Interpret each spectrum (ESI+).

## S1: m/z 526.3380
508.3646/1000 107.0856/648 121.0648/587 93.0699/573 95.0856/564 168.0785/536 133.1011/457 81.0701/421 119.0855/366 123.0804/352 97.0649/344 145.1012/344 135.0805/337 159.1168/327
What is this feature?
Composition C28H48NO8+; not identified further. This scan alone may not settle the call. Retention 585 s.
Assigned peaks: 81.0701 = C6H9+; 93.0699 = C7H9+; 95.0856 = C7H11+; 97.0649 = C6H9O+; 107.0856 = C8H11+; 119.0855 = C9H11+; 121.0648 = C8H9O+; 123.0804 = C8H11O+; 133.1011 = C10H13+; 135.0805 = C9H11O+; 145.1012 = C11H13+; 159.1168 = C12H15+; 168.0785 = C9H12O3+•

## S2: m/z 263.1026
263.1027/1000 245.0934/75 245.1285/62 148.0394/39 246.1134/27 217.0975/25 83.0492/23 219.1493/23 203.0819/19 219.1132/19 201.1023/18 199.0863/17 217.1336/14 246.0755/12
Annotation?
Composition C13H15N2O4+; not identified further. Retention 96 s.

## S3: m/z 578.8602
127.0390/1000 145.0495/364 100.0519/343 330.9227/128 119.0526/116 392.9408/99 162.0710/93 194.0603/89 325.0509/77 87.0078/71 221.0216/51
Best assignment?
Small ions: 145.0495 C6H9O4+, 127.0390 C6H7O3+, 87.0078 C3H3O3+. Formula: undetermined. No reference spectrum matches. Retention 388 s.

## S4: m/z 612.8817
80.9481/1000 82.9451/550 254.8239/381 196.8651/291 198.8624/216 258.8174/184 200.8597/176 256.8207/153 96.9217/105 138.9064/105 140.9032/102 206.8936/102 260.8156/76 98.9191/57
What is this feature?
Reads as inorganic or metal-containing ion. Retention 36 s.

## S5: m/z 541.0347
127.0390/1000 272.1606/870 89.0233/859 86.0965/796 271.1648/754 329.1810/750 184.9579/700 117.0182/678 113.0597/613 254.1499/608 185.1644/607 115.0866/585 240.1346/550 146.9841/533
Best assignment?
Small ions: 127.0390 C6H7O3+, 117.0182 C4H5O4+, 115.0866 C5H11N2O+, 113.0597 C6H9O2+, 89.0233 C3H5O3+, 86.0965 C5H12N+. Often a marker: 86.0965 (leucine or isoleucine immonium); isomers are possible. Formula: undetermined. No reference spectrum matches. Retention 374 s.

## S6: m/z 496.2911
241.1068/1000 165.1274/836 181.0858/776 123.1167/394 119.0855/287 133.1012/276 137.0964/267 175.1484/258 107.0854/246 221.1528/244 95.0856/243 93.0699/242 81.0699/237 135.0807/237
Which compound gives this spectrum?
Likely formula C26H38O8 ([M+NH4]+, ion C26H42NO8+). Retention 539 s.
Assigned peaks: 81.0699 = C6H9+; 93.0699 = C7H9+; 95.0856 = C7H11+; 107.0854 = C8H11+; 119.0855 = C9H11+; 123.1167 = C9H15+; 133.1012 = C10H13+; 135.0807 = C9H11O+; 137.0964 = C9H13O+; 165.1274 = C11H17O+; 175.1484 = C13H19+; 181.0858 = C10H13O3+; 221.1528 = C14H21O2+; 241.1068 = C12H17O5+

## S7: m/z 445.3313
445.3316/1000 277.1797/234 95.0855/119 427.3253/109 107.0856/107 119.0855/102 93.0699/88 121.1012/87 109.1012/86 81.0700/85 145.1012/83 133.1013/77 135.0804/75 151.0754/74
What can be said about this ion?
Composition C28H45O4+; not identified further. This scan alone may not settle the call. Retention 589 s.
Assigned peaks: 81.0700 = C6H9+; 93.0699 = C7H9+; 95.0855 = C7H11+; 107.0856 = C8H11+; 109.1012 = C8H13+; 119.0855 = C9H11+; 121.1012 = C9H13+; 133.1013 = C10H13+; 135.0804 = C9H11O+; 145.1012 = C11H13+; 151.0754 = C9H11O2+; 277.1797 = C17H25O3+; 445.3316 = C28H45O4+ (precursor)

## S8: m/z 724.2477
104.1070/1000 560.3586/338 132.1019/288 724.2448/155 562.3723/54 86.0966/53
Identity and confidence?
Small ions: 132.1019 C6H14NO2+, 104.1070 C5H14NO+, 86.0966 C5H12N+. Often a marker: 104.1070 (choline); isomers are possible. Formula: undetermined. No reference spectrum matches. Retention 613 s.

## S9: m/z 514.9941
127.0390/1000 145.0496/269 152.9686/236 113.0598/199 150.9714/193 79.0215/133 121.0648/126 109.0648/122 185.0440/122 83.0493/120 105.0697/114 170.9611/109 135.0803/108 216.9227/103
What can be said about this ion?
Small ions: 145.0496 C6H9O4+, 135.0803 C9H11O+, 127.0390 C6H7O3+, 121.0648 C8H9O+, 113.0598 C6H9O2+, 109.0648 C7H9O+, 105.0697 C8H9+, 83.0493 C5H7O+. Formula: undetermined. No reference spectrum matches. Retention 374 s.

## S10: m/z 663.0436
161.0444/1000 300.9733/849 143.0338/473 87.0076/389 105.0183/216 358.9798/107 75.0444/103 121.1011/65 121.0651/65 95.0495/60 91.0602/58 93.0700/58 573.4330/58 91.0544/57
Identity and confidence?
Small ions: 161.0444 C6H9O5+, 143.0338 C6H7O4+, 121.1011 C9H13+, 121.0651 C8H9O+, 105.0183 C3H5O4+, 95.0495 C6H7O+, 93.0700 C7H9+, 91.0544 C7H7+, 87.0076 C3H3O3+, 75.0444 C3H7O2+. Formula: undetermined. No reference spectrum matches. Retention 532 s.

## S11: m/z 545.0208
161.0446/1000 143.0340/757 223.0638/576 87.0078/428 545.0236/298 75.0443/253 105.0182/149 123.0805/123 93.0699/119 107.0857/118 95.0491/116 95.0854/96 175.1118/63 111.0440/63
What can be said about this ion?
Small ions: 161.0446 C6H9O5+, 143.0340 C6H7O4+, 123.0805 C8H11O+, 111.0440 C6H7O2+, 107.0857 C8H11+, 105.0182 C3H5O4+, 95.0854 C7H11+, 95.0491 C6H7O+, 93.0699 C7H9+, 87.0078 C3H3O3+, 75.0443 C3H7O2+. Formula candidates: C24H17O11S2+ (score 0.09, explains 100%). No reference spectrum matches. Retention 427 s.

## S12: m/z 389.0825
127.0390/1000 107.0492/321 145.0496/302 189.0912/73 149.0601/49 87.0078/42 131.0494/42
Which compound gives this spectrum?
Small ions: 145.0496 C6H9O4+, 127.0390 C6H7O3+, 107.0492 C7H7O+. Formula: undetermined. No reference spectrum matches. Retention 359 s.

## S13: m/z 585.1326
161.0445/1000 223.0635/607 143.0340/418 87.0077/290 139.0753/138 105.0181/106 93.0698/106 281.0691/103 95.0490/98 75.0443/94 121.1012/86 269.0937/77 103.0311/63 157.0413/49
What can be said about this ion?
Small ions: 161.0445 C6H9O5+, 143.0340 C6H7O4+, 121.1012 C9H13+, 105.0181 C3H5O4+, 95.0490 C6H7O+, 93.0698 C7H9+, 87.0077 C3H3O3+, 75.0443 C3H7O2+. Formula candidates: C20H30N2O16P+ (score 0.18, explains 100%). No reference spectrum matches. Retention 507 s.

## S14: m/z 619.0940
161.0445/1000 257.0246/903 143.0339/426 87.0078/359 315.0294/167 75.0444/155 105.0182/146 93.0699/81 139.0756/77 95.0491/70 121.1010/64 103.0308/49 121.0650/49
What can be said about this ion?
Small ions: 161.0445 C6H9O5+, 143.0339 C6H7O4+, 139.0756 C8H11O2+, 121.1010 C9H13+, 105.0182 C3H5O4+, 95.0491 C6H7O+, 93.0699 C7H9+, 87.0078 C3H3O3+, 75.0444 C3H7O2+. Formula candidates: C19H29N2O17P2+ (score 0.09, explains 100%). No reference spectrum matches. Retention 529 s.

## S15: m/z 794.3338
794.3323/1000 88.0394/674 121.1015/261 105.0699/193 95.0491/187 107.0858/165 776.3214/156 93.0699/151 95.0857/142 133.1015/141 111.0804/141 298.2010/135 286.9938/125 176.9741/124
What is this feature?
Mass differences fit H2O to 776.3214. Small ions: 133.1015 C10H13+, 121.1015 C9H13+, 111.0804 C7H11O+, 107.0858 C8H11+, 105.0699 C8H9+, 95.0857 C7H11+, 95.0491 C6H7O+, 93.0699 C7H9+, 88.0394 C3H6NO2+. Formula: undetermined. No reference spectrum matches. Retention 564 s.

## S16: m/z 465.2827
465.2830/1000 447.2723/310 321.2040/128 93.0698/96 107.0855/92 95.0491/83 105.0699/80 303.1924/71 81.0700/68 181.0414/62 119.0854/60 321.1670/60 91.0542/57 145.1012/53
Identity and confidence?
Ion formula probably C24H42NaO7+. Retention 578 s.
Assigned peaks: 81.0700 = C6H9+; 91.0542 = C7H7+; 93.0698 = C7H9+; 95.0491 = C6H7O+; 105.0699 = C8H9+; 107.0855 = C8H11+; 119.0854 = C9H11+; 145.1012 = C11H13+; 303.1924 = C17H28NaO3+; 321.1670 = C16H26NaO5+; 321.2040 = C17H30NaO4+; 447.2723 = C24H40NaO6+ (loss of H2O); 465.2830 = C24H42NaO7+ (precursor)

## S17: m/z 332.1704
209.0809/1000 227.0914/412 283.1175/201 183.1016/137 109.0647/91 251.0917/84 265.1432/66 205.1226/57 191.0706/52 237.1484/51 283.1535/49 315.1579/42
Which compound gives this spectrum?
Ion formula probably C15H26NO7+. Some main peaks are unassigned, so the spectrum may be mixed. Retention 517 s.

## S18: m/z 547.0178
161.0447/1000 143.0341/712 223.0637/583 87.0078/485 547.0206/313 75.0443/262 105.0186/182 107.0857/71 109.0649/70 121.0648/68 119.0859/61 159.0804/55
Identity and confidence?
Small ions: 161.0447 C6H9O5+, 143.0341 C6H7O4+, 121.0648 C8H9O+, 119.0859 C9H11+, 109.0649 C7H9O+, 107.0857 C8H11+, 105.0186 C3H5O4+, 87.0078 C3H3O3+, 75.0443 C3H7O2+. Formula candidates: C23H15O14S+ (score 0.15, explains 98%). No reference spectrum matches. Retention 427 s.

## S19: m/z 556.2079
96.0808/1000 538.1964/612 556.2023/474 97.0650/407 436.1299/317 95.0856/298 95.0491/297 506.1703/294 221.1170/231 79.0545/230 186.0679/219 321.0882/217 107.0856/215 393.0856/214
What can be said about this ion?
Ion formula probably C31H30N3O7+. Retention 526 s.
Assigned peaks: 79.0545 = C6H7+; 95.0491 = C6H7O+; 95.0856 = C7H11+; 96.0808 = C6H10N+; 97.0650 = C6H9O+; 107.0856 = C8H11+; 186.0679 = C12H10O2+•; 221.1170 = C13H17O3+; 321.0882 = C18H13N2O4+; 393.0856 = C24H13N2O4+; 436.1299 = C26H18N3O4+; 506.1703 = C30H24N3O5+ (loss of CH6O2); 538.1964 = C31H28N3O6+ (loss of H2O); 556.2023 = C31H30N3O7+ (precursor)

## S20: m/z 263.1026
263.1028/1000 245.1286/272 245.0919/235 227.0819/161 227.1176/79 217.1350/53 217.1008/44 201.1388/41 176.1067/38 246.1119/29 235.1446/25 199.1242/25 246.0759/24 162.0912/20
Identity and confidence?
Ion formula probably C13H15N2O4+. May be an in-source fragment. Retention 160 s.

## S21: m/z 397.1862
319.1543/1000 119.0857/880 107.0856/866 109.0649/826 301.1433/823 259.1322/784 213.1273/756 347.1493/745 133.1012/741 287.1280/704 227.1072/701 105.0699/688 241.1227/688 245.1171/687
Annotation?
Ion formula probably C20H29O8+. Another ion of the same compound would help confirm this. Retention 441 s.
Assigned peaks: 105.0699 = C8H9+; 107.0856 = C8H11+; 109.0649 = C7H9O+; 119.0857 = C9H11+; 133.1012 = C10H13+; 213.1273 = C15H17O+; 245.1171 = C15H17O3+; 259.1322 = C16H19O3+; 287.1280 = C17H19O4+; 301.1433 = C18H21O4+ (loss of C2H8O4); 319.1543 = C18H23O5+ (loss of C2H6O3); 347.1493 = C19H23O6+ (loss of CH6O2)

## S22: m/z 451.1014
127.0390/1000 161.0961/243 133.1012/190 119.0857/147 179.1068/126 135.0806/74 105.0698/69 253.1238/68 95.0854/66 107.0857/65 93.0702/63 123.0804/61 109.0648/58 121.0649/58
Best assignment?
Small ions: 135.0806 C9H11O+, 133.1012 C10H13+, 127.0390 C6H7O3+, 123.0804 C8H11O+, 121.0649 C8H9O+, 119.0857 C9H11+, 109.0648 C7H9O+, 107.0857 C8H11+, 105.0698 C8H9+, 95.0854 C7H11+, 93.0702 C7H9+. Formula candidates: C25H20FO5S+ (score 0.47, explains 96%); C24H19O9+ (score 0.19, explains 89%). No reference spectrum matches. Retention 439 s.

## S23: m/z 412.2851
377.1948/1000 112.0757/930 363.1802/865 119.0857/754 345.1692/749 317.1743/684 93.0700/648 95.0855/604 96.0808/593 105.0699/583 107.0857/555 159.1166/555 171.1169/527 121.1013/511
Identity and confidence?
Composition C26H38NO3+; not identified further. This scan alone may not settle the call. Retention 571 s.
Assigned peaks: 93.0700 = C7H9+; 95.0855 = C7H11+; 96.0808 = C6H10N+; 105.0699 = C8H9+; 107.0857 = C8H11+; 112.0757 = C6H10NO+; 119.0857 = C9H11+; 121.1013 = C9H13+; 159.1166 = C12H15+; 171.1169 = C13H15+

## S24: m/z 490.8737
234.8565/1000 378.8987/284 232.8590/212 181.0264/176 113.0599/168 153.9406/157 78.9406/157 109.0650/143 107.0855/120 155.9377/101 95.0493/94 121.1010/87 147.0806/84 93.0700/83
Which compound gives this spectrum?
Small ions: 121.1010 C9H13+, 113.0599 C6H9O2+, 109.0650 C7H9O+, 107.0855 C8H11+, 95.0493 C6H7O+, 93.0700 C7H9+. Formula: undetermined. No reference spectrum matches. Retention 439 s.

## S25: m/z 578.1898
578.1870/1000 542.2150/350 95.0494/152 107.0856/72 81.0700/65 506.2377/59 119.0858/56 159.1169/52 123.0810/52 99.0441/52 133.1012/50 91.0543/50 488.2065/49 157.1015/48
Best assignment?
Ion formula probably C31H29N3NaO7+. Another ion of the same compound would help confirm this. Retention 526 s.
Assigned peaks: 81.0700 = C6H9+; 91.0543 = C7H7+; 95.0494 = C6H7O+; 99.0441 = C5H7O2+; 107.0856 = C8H11+; 119.0858 = C9H11+; 123.0810 = C8H11O+; 133.1012 = C10H13+; 157.1015 = C12H13+; 159.1169 = C12H15+; 488.2065 = C30H29N2NaO3+•; 578.1870 = C31H29N3NaO7+ (precursor)

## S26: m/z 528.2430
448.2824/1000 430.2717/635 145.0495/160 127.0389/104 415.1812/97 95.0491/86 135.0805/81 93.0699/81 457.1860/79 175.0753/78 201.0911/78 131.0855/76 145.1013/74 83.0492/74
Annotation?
Small ions: 145.1013 C11H13+, 135.0805 C9H11O+, 131.0855 C10H11+, 127.0389 C6H7O3+, 95.0491 C6H7O+, 93.0699 C7H9+, 83.0492 C5H7O+. Formula: undetermined. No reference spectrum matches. Retention 378 s.

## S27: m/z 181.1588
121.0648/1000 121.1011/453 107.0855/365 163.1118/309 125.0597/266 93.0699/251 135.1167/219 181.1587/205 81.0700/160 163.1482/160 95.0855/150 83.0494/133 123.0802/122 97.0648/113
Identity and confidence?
Composition C12H21O+; not identified further. Retention 547 s.
Assigned peaks: 81.0700 = C6H9+; 83.0494 = C5H7O+ (loss of C7H14); 93.0699 = C7H9+ (loss of C5H12O); 95.0855 = C7H11+ (loss of C5H10O); 97.0648 = C6H9O+ (loss of C6H12); 107.0855 = C8H11+ (loss of C4H10O); 121.1011 = C9H13+ (loss of C3H8O); 123.0802 = C8H11O+ (loss of C4H10); 135.1167 = C10H15+ (loss of C2H6O); 163.1482 = C12H19+ (loss of H2O); 181.1587 = C12H21O+ (precursor)

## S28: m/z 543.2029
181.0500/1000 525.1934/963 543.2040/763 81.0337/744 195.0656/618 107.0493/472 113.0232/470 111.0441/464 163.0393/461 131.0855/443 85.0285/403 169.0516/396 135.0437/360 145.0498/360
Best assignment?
Mass differences fit H2O to 525.1934. Small ions: 145.0498 C6H9O4+, 131.0855 C10H11+, 113.0232 C5H5O3+, 111.0441 C6H7O2+, 107.0493 C7H7O+, 85.0285 C4H5O2+, 81.0337 C5H5O+. Formula candidates: C23H36NaO13+ (score 0.13, explains 95%); C33H27N4O4+ (score 0.08, explains 96%). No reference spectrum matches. Retention 135 s.

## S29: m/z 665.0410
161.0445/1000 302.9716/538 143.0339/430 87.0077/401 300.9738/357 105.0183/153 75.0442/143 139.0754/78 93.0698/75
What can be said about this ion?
Small ions: 161.0445 C6H9O5+, 143.0339 C6H7O4+, 105.0183 C3H5O4+, 93.0698 C7H9+, 87.0077 C3H3O3+, 75.0442 C3H7O2+. Formula: undetermined. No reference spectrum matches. Retention 532 s.

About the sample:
Source given for the study: environmental samples
MS platform: Q Exactive
Material: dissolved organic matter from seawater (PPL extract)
Extract: solid phase extraction (PPL), methanol
Method: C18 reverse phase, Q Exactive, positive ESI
Project: Lab ETNP 2017 and 2018
